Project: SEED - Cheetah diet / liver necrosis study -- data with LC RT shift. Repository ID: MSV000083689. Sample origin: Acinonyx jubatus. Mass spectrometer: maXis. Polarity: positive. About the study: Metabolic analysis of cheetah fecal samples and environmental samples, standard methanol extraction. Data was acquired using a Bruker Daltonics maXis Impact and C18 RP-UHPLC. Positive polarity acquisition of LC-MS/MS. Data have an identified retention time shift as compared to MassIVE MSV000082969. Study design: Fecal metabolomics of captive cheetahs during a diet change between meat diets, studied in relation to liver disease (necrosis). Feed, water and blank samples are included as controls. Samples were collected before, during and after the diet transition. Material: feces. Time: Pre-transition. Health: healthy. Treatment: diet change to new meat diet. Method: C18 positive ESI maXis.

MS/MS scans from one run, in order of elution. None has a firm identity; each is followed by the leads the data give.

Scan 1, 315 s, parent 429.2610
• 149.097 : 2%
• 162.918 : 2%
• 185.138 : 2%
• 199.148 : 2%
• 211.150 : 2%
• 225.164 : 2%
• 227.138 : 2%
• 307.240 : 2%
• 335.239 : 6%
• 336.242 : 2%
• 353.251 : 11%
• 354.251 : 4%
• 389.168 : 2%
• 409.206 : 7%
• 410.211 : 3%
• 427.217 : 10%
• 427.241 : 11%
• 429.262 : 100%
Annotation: Composition C24H38NaO5+; not identified further. This scan alone may not settle the call.

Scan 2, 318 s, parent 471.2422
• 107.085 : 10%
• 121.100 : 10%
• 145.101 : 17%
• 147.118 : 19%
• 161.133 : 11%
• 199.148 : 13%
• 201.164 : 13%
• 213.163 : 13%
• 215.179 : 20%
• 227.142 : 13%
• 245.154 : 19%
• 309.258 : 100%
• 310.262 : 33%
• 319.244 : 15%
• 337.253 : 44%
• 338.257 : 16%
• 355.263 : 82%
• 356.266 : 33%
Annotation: Ion C24H39O7S+, likely [M+H]+ of C24H38O7S; structure open.
Peak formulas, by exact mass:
- 107.085 C8H11+
- 121.100 C9H13+
- 145.101 C11H13+
- 147.118 C11H15+
- 161.133 C12H17+
- 199.148 C15H19+
- 201.164 C15H21+
- 215.179 C16H23+
- 227.142 C16H19O+
- 245.154 C16H21O2+
- 309.258 C23H33+ (loss of CH6O7S)
- 319.244 C21H35S+ (loss of C3H4O7)
Candidates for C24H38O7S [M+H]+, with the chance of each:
- CC(CCC(=O)O)C1CCC2C3CCC4CC(OS(=O)(=O)O)CCC4(C)C3CC(=O)C12C (in silico) 0.13
- not listed 0.87

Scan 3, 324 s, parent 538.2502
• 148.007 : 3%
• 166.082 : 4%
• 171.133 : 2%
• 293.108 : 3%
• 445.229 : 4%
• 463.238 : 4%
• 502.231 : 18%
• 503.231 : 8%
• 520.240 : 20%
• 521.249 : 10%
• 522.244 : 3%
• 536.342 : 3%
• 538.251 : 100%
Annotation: Ion formula probably C30H34F2N3O4+. This scan alone may not settle the call.
Peak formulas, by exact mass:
- 166.082 C4H12N3O4+
- 463.238 C28H32FN2O3+ (loss of C2H2FNO)
- 502.231 C30H30F2N3O2+ (loss of 2 H2O)
- 520.240 C30H32F2N3O3+ (loss of H2O)
- 521.249 C30H33F2N3O3+•
- 538.251 precursor
Candidates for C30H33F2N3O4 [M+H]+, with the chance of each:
- CC(C)(O)c1ccc(CN2CCC(c3ccc4ncc(C5CCC(=O)NC5=O)cc4c3F)C(C)(O)C2)cc1F 0.12
- Cc1cccc(C(F)F)c1Oc1ccc(C(C)(C)O)cc1-c1cn(C)c(=O)c2[nH]c(C(=O)NC(C)(C)C)cc12 0.03
- not listed 0.85
